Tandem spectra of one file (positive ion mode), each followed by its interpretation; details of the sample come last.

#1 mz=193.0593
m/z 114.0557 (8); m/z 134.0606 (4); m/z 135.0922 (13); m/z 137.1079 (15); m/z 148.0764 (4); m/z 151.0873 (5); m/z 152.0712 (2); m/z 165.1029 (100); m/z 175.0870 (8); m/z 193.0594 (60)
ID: Ion formula C7H10N2NaO3+; adduct and structure open. This ion alone may not settle the call. Observed at 1.3 min.

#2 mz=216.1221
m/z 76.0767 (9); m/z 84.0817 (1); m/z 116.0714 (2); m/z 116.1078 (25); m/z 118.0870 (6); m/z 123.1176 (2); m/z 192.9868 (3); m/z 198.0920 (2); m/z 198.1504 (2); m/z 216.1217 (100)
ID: Fragments with one fitting formula: 118.0870 C5H12NO2+, 116.1078 C6H14NO+, 116.0714 C5H10NO2+, 84.0817 C5H10N+, 76.0767 C3H10NO+. Observed at 0.5 min.

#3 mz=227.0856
m/z 86.0973 (11) "C5H12N+ (loss of C5H3NO2S)"; m/z 90.9776 (42); m/z 125.0717 (100) "C6H9N2O+ (loss of C4H6OS)"; m/z 153.0666 (16) "C7H9N2O2+ (loss of C3H6S)"; m/z 167.1187 (22) "C9H15N2O+ (loss of COS)"; m/z 179.0822 (11) "C9H11N2O2+ (loss of CH4S)"; m/z 182.0646 (10) "C9H12NOS+ (loss of CH3NO)"; m/z 199.0910 (12) "C9H15N2OS+ (loss of CO)"; m/z 209.1294 (42); m/z 227.0849 (50) "precursor"
ID: Best ion formula, uncertain: C10H15N2O2S+. This ion alone may not settle the call. Confidence 0.71. Observed at 1.0 min.

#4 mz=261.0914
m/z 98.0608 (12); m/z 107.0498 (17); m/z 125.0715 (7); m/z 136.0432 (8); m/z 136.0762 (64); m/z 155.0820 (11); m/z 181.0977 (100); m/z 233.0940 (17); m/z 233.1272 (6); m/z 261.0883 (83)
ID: Candidate ion formulas, none certain: C10H17N2O4S+ (score 0.69, explains 86%). The first would be C10H16N2O4S as [M+H]+. Under C10H17N2O4S+: fragments: 181.0977 C9H13N2O2+, 155.0820 C7H11N2O2+, 136.0762 C8H10NO+, 136.0432 C4H10NO2S+, 125.0715 C6H9N2O+, 107.0498 C7H7O+, 98.0608 C5H8NO+. Observed at 1.1 min.

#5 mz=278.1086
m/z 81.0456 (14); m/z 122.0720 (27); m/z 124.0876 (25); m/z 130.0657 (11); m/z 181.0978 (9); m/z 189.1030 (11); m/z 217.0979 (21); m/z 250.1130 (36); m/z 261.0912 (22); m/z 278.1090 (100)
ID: Precursor loses CO to 250.1130. Fragments with one fitting formula: 124.0876 C6H10N3+, 122.0720 C6H8N3+, 81.0456 C4H5N2+. Observed at 1.2 min.

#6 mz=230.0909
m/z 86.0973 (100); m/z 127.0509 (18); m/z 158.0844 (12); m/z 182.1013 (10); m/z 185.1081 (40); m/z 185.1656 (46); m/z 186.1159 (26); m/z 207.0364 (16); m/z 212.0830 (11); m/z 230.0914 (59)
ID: Ion formula C10H13N3NaO2+; adduct and structure open. This ion alone may not settle the call. Observed at 0.7 min.

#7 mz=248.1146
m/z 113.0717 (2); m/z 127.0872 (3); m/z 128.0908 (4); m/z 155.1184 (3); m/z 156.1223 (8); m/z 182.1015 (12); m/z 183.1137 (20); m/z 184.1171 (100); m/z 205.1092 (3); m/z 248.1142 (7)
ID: Candidate ion formulas, none certain: C11H22NOS2+ (score 0.21, explains 42%). Observed at 1.1 min.

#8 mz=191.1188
m/z 94.0296 (4) "C5H4NO+ (loss of C6H11N)"; m/z 118.0658 (3) "C8H8N+ (loss of C3H7NO)"; m/z 145.0766 (4) "C9H9N2+ (loss of C2H6O)"; m/z 146.0609 (11) "C9H8NO+ (loss of C2H7N)"; m/z 160.0764 (15) "C10H10NO+ (loss of CH5N)"; m/z 163.0508 (10); m/z 173.0849 (5) "C11H11NO+•"; m/z 173.1080 (25) "C11H13N2+ (loss of H2O)"; m/z 174.0670 (25); m/z 191.1186 (100) "precursor"
ID: C11H15N2O+; most likely C11H14N2O as [M+H]+. No structure assigned. Confidence 0.89. Observed at 1.4 min.
Structure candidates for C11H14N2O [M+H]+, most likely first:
  0.07 N-Methylserotonin, CNCCc1c[nH]c2ccc(O)cc12
  0.05 1,2,3,3a,8a,9-hexahydropyrrolo[2,1-b]quinazolin-9-ol, OC1C2C=CC=CC2=NC2CCCN21
  0.04 alline, CN1CCC2(O)c3ccccc3NC12
  0.84 other

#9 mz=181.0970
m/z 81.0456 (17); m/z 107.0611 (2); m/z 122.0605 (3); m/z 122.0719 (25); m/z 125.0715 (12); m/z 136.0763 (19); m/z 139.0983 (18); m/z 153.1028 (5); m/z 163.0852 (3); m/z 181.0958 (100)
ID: Precursor loses CO to 153.1028, CH3NO to 136.0763. Fragments with one fitting formula: 153.1028 C8H13N2O+, 139.0983 C6H11N4+, 136.0763 C8H10NO+, 125.0715 C6H9N2O+, 122.0719 C6H8N3+, 122.0605 C7H8NO+, 107.0611 C6H7N2+, 81.0456 C4H5N2+. Often a marker: 136.0763 (tyrosine immonium); isomers are possible. Observed at 0.6 min.

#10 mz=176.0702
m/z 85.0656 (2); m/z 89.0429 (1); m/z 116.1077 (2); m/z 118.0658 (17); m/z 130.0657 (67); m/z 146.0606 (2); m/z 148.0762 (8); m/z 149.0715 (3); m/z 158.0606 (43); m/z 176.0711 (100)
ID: Precursor loses H2O to 158.0606, CO to 148.0762, CH2O2 to 130.0657. Fragments with one fitting formula: 130.0657 C9H8N+, 118.0658 C8H8N+. Often a marker: 130.0657 (indole methylene); isomers are possible. Observed at 0.8 min.

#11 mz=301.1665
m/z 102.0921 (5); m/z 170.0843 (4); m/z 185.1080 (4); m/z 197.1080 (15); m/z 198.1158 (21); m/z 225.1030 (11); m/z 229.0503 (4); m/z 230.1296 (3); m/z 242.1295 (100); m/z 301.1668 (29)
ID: Candidate ion formulas, none certain: C16H21N4O2+ (score 0.70, explains 81%). The first would be C16H20N4O2 as [M+H]+. Under C16H21N4O2+: main product ions: 242.1295 C14H16N3O+, 225.1030 C14H13N2O+, 197.1080 C13H13N2+, 185.1080 C12H13N2+, 102.0921 C5H12NO+. Observed at 0.8 min.

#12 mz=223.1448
m/z 125.1080 (10) "C7H13N2+ (loss of C5H6O2)"; m/z 153.1029 (12) "C8H13N2O+ (loss of C4H6O)"; m/z 159.0536 (24); m/z 163.1234 (4) "C10H15N2+ (loss of C2H4O2)"; m/z 164.1076 (4) "C10H14NO+ (loss of C2H5NO)"; m/z 178.0866 (5) "C10H12NO2+ (loss of C2H7N)"; m/z 181.0977 (6) "C9H13N2O2+ (loss of C3H6)"; m/z 195.1136 (10) "C10H15N2O2+ (loss of C2H4)"; m/z 205.1339 (4) "C12H17N2O+ (loss of H2O)"; m/z 223.1447 (100) "precursor"
ID: Best ion formula, uncertain: C12H19N2O2+. Confidence 0.74. Observed at 1.1 min.

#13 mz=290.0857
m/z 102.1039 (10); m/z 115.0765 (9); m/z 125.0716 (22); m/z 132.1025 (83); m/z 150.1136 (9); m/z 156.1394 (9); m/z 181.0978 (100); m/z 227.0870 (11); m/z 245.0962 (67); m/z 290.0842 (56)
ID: Fragments with one fitting formula: 150.1136 C6H16NO3+, 132.1025 C6H14NO2+, 125.0716 C6H9N2O+. Observed at 0.6 min.

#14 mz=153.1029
m/z 107.0612 (1) "C6H7N2+ (loss of C2H6O)"; m/z 109.0770 (1) "C6H9N2+ (loss of C2H4O)"; m/z 110.0357 (12); m/z 111.0925 (4) "C6H11N2+ (loss of C2H2O)"; m/z 125.0716 (2) "C6H9N2O+ (loss of C2H4)"; m/z 125.1079 (2) "C7H13N2+ (loss of CO)"; m/z 128.0461 (3); m/z 135.0558 (2); m/z 135.0923 (29) "C8H11N2+ (loss of H2O)"; m/z 153.1028 (100) "precursor"
ID: Best ion formula, uncertain: C8H13N2O+. Confidence 0.82. Observed at 0.5 min.

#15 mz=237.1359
m/z 110.0720 (32) "C5H8N3+ (loss of C6H9NO2)"; m/z 122.0720 (7) "C6H8N3+ (loss of C5H9NO2)"; m/z 146.0606 (12) "C9H8NO+ (loss of C2H9N3O)"; m/z 151.9867 (5); m/z 164.1189 (11) "C9H14N3+ (loss of C2H3NO2)"; m/z 166.0617 (15) "C7H8N3O2+ (loss of C4H9N)"; m/z 178.0981 (5) "C9H12N3O+ (loss of C2H5NO)"; m/z 209.1406 (22) "C10H17N4O+ (loss of CO)"; m/z 220.1090 (7) "C11H14N3O2+ (loss of NH3)"; m/z 237.1361 (100) "precursor"
ID: Best ion formula, uncertain: C11H17N4O2+. The call may need more than this one scan. Confidence 0.83. Observed at 0.7 min.

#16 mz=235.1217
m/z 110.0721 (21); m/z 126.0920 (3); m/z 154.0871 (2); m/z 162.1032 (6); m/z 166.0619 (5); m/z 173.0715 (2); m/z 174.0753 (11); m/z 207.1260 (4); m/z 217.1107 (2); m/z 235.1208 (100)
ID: Precursor loses CO to 207.1260. Fragments with one fitting formula: 154.0871 C8H12NO2+, 126.0920 C7H12NO+, 110.0721 C5H8N3+. Often a marker: 110.0721 (histidine immonium); isomers are possible. Observed at 1.0 min.

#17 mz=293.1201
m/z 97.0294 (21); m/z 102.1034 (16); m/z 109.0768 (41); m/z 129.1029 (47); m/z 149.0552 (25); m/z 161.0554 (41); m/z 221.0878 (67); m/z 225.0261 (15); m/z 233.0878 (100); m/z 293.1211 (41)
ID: Fragments with one fitting formula: 97.0294 C5H5O2+. Observed at 0.6 min.

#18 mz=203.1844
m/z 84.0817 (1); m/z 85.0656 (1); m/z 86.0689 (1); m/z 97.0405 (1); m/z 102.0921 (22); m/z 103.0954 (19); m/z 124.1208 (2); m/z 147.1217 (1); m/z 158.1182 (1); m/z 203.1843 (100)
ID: Ion formula C11H24NO2+; adduct and structure open. Class: Piperidines. The selected precursor is its M+1 isotope peak. Confidence 0.98. Observed at 0.6 min.

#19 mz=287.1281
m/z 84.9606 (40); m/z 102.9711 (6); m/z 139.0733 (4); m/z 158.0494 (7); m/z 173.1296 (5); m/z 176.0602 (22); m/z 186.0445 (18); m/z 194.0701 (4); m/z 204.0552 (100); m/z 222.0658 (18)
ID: Likely calcium adduct ion: CaC11H23N2O4+. Confidence 0.62. Observed at 1.4 min.

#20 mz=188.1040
m/z 86.0610 (3); m/z 86.0973 (34) "C5H12N+ (loss of C2H2N2O3)"; m/z 98.0973 (2); m/z 114.0556 (5) "C5H8NO2+ (loss of C2H6N2O)"; m/z 128.0713 (100) "C6H10NO2+ (loss of CH4N2O)"; m/z 129.0553 (5) "C6H9O3+ (loss of CH5N3)"; m/z 143.1183 (4); m/z 156.0772 (3); m/z 170.0816 (5); m/z 188.1056 (12) "precursor"
ID: C7H14N3O3+; most likely C7H13N3O3 as [M+H]+. No structure assigned. Confidence 0.86. Observed at 0.6 min.

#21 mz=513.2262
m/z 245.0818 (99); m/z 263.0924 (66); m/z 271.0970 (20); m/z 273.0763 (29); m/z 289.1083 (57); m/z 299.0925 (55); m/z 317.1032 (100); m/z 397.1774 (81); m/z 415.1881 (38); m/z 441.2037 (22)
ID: Candidate ion formulas, none certain: C27H33N2O8+ (score 0.67, explains 95%). Under C27H33N2O8+: main product ions: 441.2037 C24H29N2O6+, 415.1881 C22H27N2O6+, 397.1774 C22H25N2O5+, 317.1032 C17H17O6+, 299.0925 C17H15O5+, 289.1083 C16H17O5+, 273.0763 C15H13O5+, 271.0970 C16H15O4+, 263.0924 C14H15O5+, 245.0818 C14H13O4+. Observed at 1.3 min.

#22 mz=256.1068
m/z 84.0818 (2) "C5H10N+ (loss of C7H5N2NaO2)"; m/z 86.0974 (2) "C5H12N+ (loss of C7H3N2NaO2)"; m/z 100.0765 (11) "C5H10NO+ (loss of C7H5N2NaO)"; m/z 129.1029 (7) "C6H13N2O+ (loss of C6H2NNaO)"; m/z 132.1024 (2); m/z 157.0979 (4) "C7H13N2O2+ (loss of C5H2NNa)"; m/z 195.0538 (24) "C10H8N2NaO+ (loss of C2H7NO)"; m/z 197.1082 (1); m/z 232.9289 (1); m/z 256.1067 (100) "precursor"
ID: Best ion formula, uncertain: C12H15N3NaO2+. This ion alone may not settle the call. Confidence 0.67. Observed at 1.0 min.

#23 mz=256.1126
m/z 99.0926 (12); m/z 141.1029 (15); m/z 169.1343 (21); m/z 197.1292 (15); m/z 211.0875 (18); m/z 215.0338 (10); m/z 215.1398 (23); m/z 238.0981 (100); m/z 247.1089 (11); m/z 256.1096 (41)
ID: Fragments with one fitting formula: 169.1343 C9H17N2O+, 141.1029 C7H13N2O+, 99.0926 C5H11N2+. Observed at 1.4 min.

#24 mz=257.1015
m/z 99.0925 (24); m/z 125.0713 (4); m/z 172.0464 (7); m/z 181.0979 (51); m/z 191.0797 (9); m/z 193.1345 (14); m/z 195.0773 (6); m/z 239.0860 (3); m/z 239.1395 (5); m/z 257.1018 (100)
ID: Fragments with one fitting formula: 125.0713 C6H9N2O+, 99.0925 C5H11N2+. Observed at 0.7 min.

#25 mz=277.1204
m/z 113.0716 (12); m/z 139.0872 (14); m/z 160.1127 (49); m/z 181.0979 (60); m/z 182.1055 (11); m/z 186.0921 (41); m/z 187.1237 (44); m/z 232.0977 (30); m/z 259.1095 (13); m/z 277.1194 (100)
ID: Precursor loses H2O to 259.1095. Candidate ion formulas, none certain: C14H17N2O4+ (score 0.77, explains 86%). The first would be C14H16N2O4 as [M+H]+. Under C14H17N2O4+: assigned ions: 259.1095 C14H15N2O3+, 232.0977 C13H14NO3+, 187.1237 C12H15N2+, 186.0921 C12H12NO+, 181.0979 C9H13N2O2+, 160.1127 C11H14N+, 139.0872 C7H11N2O+, 113.0716 C5H9N2O+. Observed at 0.7 min.

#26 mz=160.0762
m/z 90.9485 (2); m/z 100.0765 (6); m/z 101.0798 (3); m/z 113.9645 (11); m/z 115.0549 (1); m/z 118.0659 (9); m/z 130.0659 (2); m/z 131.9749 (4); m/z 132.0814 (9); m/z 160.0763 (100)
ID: Ion formula C10H10NO+; adduct and structure open. Observed at 1.4 min.

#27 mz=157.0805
m/z 84.0816 (6) "C5H10N+ (loss of C2H3NS)"; m/z 96.0690 (7); m/z 98.0067 (5) "C4H4NS+ (loss of C3H9N)"; m/z 109.0768 (39) "C6H9N2+ (loss of CH4S)"; m/z 110.0846 (3); m/z 112.0764 (3); m/z 115.0332 (13) "C4H7N2S+ (loss of C3H6)"; m/z 116.0172 (2); m/z 129.1028 (7); m/z 157.0800 (100) "precursor"
ID: Best ion formula, uncertain: C7H13N2S+. Confidence 0.63. Observed at 1.1 min.

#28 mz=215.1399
m/z 99.0925 (10) "C5H11N2+ (loss of C5H8O3)"; m/z 137.1079 (16) "C8H13N2+ (loss of C2H6O3)"; m/z 151.0871 (15) "C8H11N2O+ (loss of C2H8O2)"; m/z 153.1027 (11) "C8H13N2O+ (loss of C2H6O2)"; m/z 167.1185 (18) "C9H15N2O+ (loss of CH4O2)"; m/z 179.1186 (12) "C10H15N2O+ (loss of 2 H2O)"; m/z 183.1135 (8) "C9H15N2O2+ (loss of CH4O)"; m/z 197.0927 (9); m/z 197.1292 (71) "C10H17N2O2+ (loss of H2O)"; m/z 215.1398 (100) "precursor"
ID: [M+H]+ of C10H18N2O3; best candidate, uncertain: Dethiobiotin, CC1NC(=O)NC1CCCCCC(=O)O. Confidence 0.61. Observed at 0.6 min.
Structure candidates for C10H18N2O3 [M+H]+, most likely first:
  0.61 Dethiobiotin, CC1NC(=O)NC1CCCCCC(=O)O
  0.03 4-[[(2R)-piperidine-2-carbonyl]amino]butanoic acid, O=C(O)CCCNC(=O)C1CCCCN1
  0.36 other

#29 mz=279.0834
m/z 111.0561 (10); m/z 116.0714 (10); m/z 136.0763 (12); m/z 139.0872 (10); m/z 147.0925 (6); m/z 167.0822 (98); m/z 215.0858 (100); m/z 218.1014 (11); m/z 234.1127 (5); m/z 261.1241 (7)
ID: Fragments with one fitting formula: 116.0714 C5H10NO2+, 111.0561 C5H7N2O+. Observed at 1.3 min.

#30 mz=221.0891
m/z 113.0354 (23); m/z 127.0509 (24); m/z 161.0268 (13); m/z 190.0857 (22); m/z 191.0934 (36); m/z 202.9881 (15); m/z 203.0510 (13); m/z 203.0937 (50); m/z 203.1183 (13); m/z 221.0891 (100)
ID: Fragments with one fitting formula: 127.0509 C5H7N2O2+, 113.0354 C4H5N2O2+. Observed at 0.7 min.

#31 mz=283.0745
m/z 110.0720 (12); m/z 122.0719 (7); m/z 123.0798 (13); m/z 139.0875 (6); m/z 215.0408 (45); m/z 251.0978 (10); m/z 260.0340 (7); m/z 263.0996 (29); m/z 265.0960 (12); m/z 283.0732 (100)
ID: Fragments with one fitting formula: 139.0875 C7H11N2O+. Observed at 1.2 min.

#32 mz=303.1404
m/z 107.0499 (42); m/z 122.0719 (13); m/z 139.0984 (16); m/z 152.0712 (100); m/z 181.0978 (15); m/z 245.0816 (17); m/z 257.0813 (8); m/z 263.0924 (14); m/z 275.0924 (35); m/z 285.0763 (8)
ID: The ion at 152.0712 would be the monomer if this is a proton-bound dimer. Fragments with one fitting formula: 139.0984 C6H11N4+, 122.0719 C6H8N3+, 107.0499 C7H7O+. Observed at 1.1 min.

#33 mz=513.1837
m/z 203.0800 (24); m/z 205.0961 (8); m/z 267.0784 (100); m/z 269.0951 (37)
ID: Candidate ion formulas, none certain: C28H30N2NaO4S+ (score 0.16, explains 100%). Observed at 1.1 min.

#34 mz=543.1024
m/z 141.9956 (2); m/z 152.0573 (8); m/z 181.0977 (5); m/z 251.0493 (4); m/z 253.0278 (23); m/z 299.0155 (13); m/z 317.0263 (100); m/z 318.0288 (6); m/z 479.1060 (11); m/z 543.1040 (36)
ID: Unknown. Observed at 0.9 min.

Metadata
Organisms in the study include: Epicoccum, Bacillus
Instrument: Q Exactive
Preparation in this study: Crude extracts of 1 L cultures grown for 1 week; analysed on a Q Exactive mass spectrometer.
Material: crude extract of culture
Time: 1 week
Title: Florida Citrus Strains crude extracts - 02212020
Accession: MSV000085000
